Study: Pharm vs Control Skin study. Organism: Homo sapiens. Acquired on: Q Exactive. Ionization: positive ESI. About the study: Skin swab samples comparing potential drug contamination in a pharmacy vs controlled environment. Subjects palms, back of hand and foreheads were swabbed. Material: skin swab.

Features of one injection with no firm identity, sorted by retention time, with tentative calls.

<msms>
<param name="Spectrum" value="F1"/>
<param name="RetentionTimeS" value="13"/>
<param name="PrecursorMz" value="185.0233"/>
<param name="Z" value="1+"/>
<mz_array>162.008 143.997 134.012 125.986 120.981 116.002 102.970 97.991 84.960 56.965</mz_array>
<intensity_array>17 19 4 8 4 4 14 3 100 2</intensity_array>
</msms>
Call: Reads as calcium adduct ion (CaC5H9N2O3+). Estimated probability 0.93.

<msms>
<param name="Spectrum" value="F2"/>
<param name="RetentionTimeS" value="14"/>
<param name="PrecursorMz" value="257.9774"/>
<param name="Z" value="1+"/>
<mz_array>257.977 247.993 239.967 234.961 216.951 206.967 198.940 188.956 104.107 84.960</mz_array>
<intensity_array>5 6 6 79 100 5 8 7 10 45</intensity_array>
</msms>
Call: Reads as inorganic or metal-containing ion. Estimated probability 0.80.

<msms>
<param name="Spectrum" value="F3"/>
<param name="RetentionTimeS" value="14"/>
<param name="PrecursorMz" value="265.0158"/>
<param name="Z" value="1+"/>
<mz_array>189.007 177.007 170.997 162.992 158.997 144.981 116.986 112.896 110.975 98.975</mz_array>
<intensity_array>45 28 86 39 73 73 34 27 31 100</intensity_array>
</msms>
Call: Reads as calcium adduct ion (CaC12H10O3Na+). Estimated probability 0.73.

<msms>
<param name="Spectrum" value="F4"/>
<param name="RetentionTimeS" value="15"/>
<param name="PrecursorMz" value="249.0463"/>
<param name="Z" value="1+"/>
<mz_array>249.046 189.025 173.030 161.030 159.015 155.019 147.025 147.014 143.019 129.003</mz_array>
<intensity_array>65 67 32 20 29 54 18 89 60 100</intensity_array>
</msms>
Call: Neutral losses: C2H4O2 to 189.025.

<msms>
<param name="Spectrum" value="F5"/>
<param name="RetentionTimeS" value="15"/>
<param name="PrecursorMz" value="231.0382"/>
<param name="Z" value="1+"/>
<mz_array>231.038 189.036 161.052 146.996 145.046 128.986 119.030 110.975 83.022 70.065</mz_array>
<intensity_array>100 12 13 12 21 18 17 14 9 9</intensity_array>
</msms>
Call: Unassigned.

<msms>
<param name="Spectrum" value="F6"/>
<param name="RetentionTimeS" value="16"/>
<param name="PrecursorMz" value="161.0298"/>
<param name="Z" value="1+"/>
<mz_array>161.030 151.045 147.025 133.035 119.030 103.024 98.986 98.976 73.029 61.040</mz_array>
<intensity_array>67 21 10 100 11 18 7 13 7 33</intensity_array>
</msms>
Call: Reads as magnesium adduct ion (MgC4H9O5+). This scan alone may not settle the call. Estimated probability 0.92.

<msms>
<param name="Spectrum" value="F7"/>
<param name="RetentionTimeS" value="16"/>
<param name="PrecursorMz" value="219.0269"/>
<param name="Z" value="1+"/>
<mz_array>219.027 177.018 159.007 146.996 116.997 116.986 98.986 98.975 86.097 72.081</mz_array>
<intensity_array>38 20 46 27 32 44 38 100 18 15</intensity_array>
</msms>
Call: Not annotated.

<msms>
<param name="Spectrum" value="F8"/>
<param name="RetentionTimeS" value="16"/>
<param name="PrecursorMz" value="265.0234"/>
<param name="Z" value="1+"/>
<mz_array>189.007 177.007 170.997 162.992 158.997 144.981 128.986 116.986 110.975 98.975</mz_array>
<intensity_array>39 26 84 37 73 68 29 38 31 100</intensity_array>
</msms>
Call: Reads as calcium adduct ion (CaC7H13O8+). Estimated probability 0.97.

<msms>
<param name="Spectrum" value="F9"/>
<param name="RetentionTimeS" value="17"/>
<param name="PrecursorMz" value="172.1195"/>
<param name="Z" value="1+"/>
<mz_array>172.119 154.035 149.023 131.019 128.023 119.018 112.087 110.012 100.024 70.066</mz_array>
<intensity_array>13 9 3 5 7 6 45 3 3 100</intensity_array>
<ann>"precursor" "" "" "" "" "" "C5H10N3+ (CH4N2O lost)" "" "" "C4H8N+"</ann>
</msms>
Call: C6H14N5O+; most likely C6H13N5O as [M+H]+. No structure assigned. This scan alone may not settle the call. Estimated probability 0.81.

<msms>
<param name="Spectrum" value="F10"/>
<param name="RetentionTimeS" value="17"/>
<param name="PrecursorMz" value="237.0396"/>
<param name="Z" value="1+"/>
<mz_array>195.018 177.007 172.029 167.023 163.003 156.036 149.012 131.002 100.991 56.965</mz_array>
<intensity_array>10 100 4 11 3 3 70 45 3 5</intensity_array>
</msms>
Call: Reads as metal adduct ion. Estimated probability 0.74.

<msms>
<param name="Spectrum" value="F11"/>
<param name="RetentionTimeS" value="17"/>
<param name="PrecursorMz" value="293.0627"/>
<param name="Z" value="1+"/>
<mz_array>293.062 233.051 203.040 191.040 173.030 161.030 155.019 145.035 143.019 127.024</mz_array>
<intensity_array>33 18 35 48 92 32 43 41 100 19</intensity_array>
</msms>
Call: Unassigned.

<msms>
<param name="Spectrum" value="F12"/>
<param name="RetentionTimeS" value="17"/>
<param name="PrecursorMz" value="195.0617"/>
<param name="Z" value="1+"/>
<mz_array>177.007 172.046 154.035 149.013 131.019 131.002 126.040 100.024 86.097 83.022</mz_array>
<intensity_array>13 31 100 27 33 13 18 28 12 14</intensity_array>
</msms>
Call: Unassigned.

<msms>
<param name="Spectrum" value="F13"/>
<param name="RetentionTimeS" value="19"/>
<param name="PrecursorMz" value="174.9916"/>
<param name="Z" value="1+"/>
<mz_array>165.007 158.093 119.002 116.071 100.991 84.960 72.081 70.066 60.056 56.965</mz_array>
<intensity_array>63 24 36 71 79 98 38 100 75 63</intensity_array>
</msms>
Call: Reads as calcium adduct ion (CaC4H7O5+). Estimated probability 0.59.

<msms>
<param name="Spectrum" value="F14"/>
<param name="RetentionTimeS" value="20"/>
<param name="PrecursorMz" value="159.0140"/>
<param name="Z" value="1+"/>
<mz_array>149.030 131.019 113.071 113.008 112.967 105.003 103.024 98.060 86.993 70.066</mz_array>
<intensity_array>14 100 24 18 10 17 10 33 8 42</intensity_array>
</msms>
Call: Neutral losses: CO to 131.019, CH2O2 to 113.008.

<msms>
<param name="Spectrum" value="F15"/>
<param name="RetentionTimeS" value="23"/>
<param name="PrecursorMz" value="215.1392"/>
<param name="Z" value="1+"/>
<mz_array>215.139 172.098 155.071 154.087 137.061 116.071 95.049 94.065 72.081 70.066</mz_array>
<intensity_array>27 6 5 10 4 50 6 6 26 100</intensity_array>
<ann>"precursor" "C8H14NO3+ (C2H5N lost)" "C8H11O3+ (C2H8N2 lost)" "C8H12NO2+ (C2H7NO lost)" "" "C5H10NO2+ (C5H9NO lost)" "C6H7O+" "C6H8N+" "C4H10N+" "C4H8N+"</ann>
</msms>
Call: C10H19N2O3+; most likely C10H18N2O3 as [M+H]+. No structure assigned. Likely class: Carboxylic acids and derivatives. Estimated probability 0.97.
Ranked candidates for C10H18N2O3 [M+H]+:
- H-Pro-Val-OH, CC(C)C(NC(=O)C1CCCN1)C(=O)O, p=11%
- other, p=89%

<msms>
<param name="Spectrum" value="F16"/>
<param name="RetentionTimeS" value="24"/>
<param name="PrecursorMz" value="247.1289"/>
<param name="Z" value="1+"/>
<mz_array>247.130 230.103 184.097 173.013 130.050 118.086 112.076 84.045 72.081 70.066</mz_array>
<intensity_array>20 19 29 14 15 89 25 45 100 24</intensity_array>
<ann>"precursor" "C10H16NO5+ (NH3 lost)" "C9H14NO3+ (CH5NO2 lost)" "" "C5H8NO3+" "C5H12NO2+" "C6H10NO+" "C4H6NO+" "C4H10N+" "C4H8N+"</ann>
</msms>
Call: [M+H]+ of C10H18N2O5; best candidate, uncertain: gamma-glutamylvaline, CC(C)C(NC(=O)CCC(N)C(=O)O)C(=O)O. Likely class: Carboxylic acids and derivatives. Estimated probability 0.68.
Ranked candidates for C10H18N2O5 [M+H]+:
- gamma-glutamylvaline, CC(C)C(NC(=O)CCC(N)C(=O)O)C(=O)O, p=68%
- 2-amino-5-[[(1S)-1-carboxybutyl]amino]-5-oxopentanoic acid, CCCC(NC(=O)CCC(N)C(=O)O)C(=O)O, p=4%
- other, p=28%

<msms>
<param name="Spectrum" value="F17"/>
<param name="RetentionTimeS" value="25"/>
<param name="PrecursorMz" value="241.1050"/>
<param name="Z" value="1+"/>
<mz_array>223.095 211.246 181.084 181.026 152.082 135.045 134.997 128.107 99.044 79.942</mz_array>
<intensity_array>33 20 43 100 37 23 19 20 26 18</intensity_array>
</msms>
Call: Neutral losses: H2O to 223.095, C2H4O2 to 181.084. Small ions: 152.082 C7H10N3O+, 99.044 C5H7O2+.

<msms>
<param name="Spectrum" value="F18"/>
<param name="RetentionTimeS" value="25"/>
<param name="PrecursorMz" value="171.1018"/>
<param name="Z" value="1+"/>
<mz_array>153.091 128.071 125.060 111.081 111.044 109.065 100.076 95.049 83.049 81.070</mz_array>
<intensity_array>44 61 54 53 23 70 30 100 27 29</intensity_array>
<ann>"C9H13O2+ (H2O lost)" "" "C7H9O2+ (C2H6O lost)" "C7H11O+ (C2H4O2 lost)" "C6H7O2+ (C3H8O lost)" "C7H9O+ (C2H6O2 lost)" "" "C6H7O+ (C3H8O2 lost)" "C5H7O+ (C4H8O2 lost)" "C6H9+ (C3H6O3 lost)"</ann>
</msms>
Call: C9H15O3+; most likely C9H14O3 as [M+H]+. No structure assigned. Estimated probability 0.82.

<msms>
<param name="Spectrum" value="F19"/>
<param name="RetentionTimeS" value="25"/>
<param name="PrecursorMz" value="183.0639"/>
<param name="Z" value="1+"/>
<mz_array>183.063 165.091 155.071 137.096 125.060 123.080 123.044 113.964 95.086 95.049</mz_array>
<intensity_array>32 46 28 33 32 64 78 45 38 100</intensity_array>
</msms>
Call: Small ions: 155.071 C8H11O3+, 125.060 C7H9O2+, 123.044 C7H7O2+, 95.086 C7H11+, 95.049 C6H7O+.

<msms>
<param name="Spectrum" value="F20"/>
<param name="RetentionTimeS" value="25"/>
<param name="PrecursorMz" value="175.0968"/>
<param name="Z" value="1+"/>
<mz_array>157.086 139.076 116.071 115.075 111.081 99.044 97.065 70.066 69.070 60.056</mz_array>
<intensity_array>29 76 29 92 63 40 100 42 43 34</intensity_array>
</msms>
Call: Neutral losses: H2O to 157.086, 2 H2O to 139.076, C2H4O2 to 115.075, CH2O2 + H2O to 111.081. Small ions: 157.086 C8H13O3+, 116.071 C5H10NO2+, 115.075 C6H11O2+, 111.081 C7H11O+, 99.044 C5H7O2+, 97.065 C6H9O+, 70.066 C4H8N+, 69.070 C5H9+.

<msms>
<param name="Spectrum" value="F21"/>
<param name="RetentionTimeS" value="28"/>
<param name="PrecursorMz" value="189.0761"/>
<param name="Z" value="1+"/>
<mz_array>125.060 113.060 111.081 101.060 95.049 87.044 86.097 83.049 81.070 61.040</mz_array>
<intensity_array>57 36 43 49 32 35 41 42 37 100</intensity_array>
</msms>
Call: Neutral losses: CH2O2 + H2O to 125.060. Small ions: 125.060 C7H9O2+, 113.060 C6H9O2+, 111.081 C7H11O+, 101.060 C5H9O2+, 95.049 C6H7O+, 87.044 C4H7O2+, 83.049 C5H7O+, 81.070 C6H9+.

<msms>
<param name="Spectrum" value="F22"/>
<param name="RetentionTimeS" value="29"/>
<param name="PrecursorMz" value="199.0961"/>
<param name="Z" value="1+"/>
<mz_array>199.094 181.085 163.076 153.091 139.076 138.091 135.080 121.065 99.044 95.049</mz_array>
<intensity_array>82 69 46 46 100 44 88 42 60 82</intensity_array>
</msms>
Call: Neutral losses: H2O to 181.085, CH2O2 to 153.091, C2H4O2 to 139.076, CH2O2 + H2O to 135.080. Small ions: 153.091 C9H13O2+, 139.076 C8H11O2+, 138.091 C8H12NO+, 135.080 C9H11O+, 121.065 C8H9O+, 99.044 C5H7O2+, 95.049 C6H7O+.

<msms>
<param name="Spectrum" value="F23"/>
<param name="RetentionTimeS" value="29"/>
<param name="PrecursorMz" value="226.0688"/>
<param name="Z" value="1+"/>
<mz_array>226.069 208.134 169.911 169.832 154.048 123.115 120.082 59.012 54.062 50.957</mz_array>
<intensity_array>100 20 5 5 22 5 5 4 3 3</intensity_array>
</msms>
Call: Ion formula C8H13NNaO5+; adduct and structure open. Another ion of the same compound would help confirm this.

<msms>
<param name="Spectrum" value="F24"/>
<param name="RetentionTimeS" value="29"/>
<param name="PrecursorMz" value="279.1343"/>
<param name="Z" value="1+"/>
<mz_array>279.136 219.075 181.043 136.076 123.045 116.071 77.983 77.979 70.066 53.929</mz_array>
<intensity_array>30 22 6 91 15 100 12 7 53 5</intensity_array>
<ann>"precursor" "" "" "C8H10NO+" "C7H7O2+" "C5H10NO2+" "" "" "C4H8N+" ""</ann>
</msms>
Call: [M+H]+ of C14H18N2O4; probably tyrosyl-proline, NC(Cc1ccc(O)cc1)C(=O)N1CCCC1C(=O)O or a near isomer. Likely class: Carboxylic acids and derivatives. Estimated probability 0.76.
Ranked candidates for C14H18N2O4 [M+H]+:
- tyrosyl-proline, NC(Cc1ccc(O)cc1)C(=O)N1CCCC1C(=O)O, p=76%
- other, p=24%

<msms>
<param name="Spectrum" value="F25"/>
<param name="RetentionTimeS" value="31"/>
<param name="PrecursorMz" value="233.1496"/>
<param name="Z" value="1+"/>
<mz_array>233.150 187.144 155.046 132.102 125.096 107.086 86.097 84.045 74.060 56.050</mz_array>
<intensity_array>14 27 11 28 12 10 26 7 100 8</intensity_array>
<ann>"precursor" "C9H19N2O2+ (CH2O2 lost)" "" "C6H14NO2+" "C8H13O+" "C8H11+" "C5H12N+" "C4H6NO+" "C3H8NO+" "C3H6N+"</ann>
</msms>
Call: C10H21N2O4+; most likely C10H20N2O4 as [M+H]+. No structure assigned. Likely class: Carboxylic acids and derivatives. Estimated probability 0.95.
Ranked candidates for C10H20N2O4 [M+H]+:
- Threonylleucine, CC(C)CC(NC(=O)C(N)C(C)O)C(=O)O, p=30%
- Thr-Ile, CCC(C)C(NC(=O)C(N)C(C)O)C(=O)O, p=10%
- other, p=60%

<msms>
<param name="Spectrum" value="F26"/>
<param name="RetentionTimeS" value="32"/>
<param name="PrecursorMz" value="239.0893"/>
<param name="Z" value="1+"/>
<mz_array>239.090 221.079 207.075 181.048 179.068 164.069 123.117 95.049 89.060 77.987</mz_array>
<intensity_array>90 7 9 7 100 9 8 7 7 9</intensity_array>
<ann>"precursor" "C10H14NaO4+ (H2O lost)" "" "C7H10NaO4+ (C3H6O lost)" "C8H12NaO3+ (C2H4O2 lost)" "" "" "C6H7O+" "C4H9O2+" ""</ann>
</msms>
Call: C10H16NaO5+; most likely C10H16O5 as [M+Na]+. No structure assigned. Estimated probability 0.88.

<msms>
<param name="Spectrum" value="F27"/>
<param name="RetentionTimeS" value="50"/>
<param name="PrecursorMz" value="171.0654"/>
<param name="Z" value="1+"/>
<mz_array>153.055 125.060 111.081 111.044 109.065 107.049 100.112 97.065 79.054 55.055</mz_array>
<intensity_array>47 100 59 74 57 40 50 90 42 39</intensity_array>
<ann>"C8H9O3+ (H2O lost)" "C7H9O2+ (CH2O2 lost)" "" "C6H7O2+ (C2H4O2 lost)" "C7H9O+ (CH2O3 lost)" "C7H7O+ (CH2O2 + H2O lost)" "" "C6H9O+ (C2H2O3 lost)" "C6H7+ (C2H4O4 lost)" "C4H7+"</ann>
</msms>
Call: C8H11O4+; most likely C8H10O4 as [M+H]+. No structure assigned. Estimated probability 0.76.
Ranked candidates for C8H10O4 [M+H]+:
- 3,4-dihydroxyphenylglycol, OCC(O)c1ccc(O)c(O)c1, p=7%
- 1,6-dihydroxy-2-methylcyclohexa-2,4-dienecarboxylic acid, CC1=CC=CC(O)C1(O)C(=O)O, p=3%
- other, p=90%

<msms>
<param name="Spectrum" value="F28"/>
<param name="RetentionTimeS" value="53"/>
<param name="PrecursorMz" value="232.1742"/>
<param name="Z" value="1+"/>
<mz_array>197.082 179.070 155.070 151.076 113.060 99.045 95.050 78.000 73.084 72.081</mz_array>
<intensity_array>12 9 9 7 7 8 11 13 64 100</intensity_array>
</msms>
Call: C11H23N2O3+; most likely C11H22N2O3 as [M+H]+. No structure assigned. Likely class: Carboxylic acids and derivatives. The selected precursor is its M+1 isotope peak. Estimated probability 0.92.

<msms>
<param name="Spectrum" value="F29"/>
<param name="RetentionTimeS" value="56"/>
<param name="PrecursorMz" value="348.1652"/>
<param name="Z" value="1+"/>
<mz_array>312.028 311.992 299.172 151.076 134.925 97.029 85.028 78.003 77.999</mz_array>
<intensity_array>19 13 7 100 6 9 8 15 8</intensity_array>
<ann>"" "" "" "C9H11O2+" "" "C5H5O2+" "C4H5O2+" "" ""</ann>
</msms>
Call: Ion formula probably C15H26NO8+. Estimated probability 0.56.

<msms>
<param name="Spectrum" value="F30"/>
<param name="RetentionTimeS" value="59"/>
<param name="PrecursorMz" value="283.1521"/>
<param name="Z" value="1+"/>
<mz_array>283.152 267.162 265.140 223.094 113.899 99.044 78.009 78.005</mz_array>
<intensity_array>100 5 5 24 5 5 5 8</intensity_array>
<ann>"precursor" "" "" "C10H16NaO4+ (C3H8O lost)" "" "C5H7O2+" "" ""</ann>
</msms>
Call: Ion formula probably C13H24NaO5+. This scan alone may not settle the call. Estimated probability 0.84.
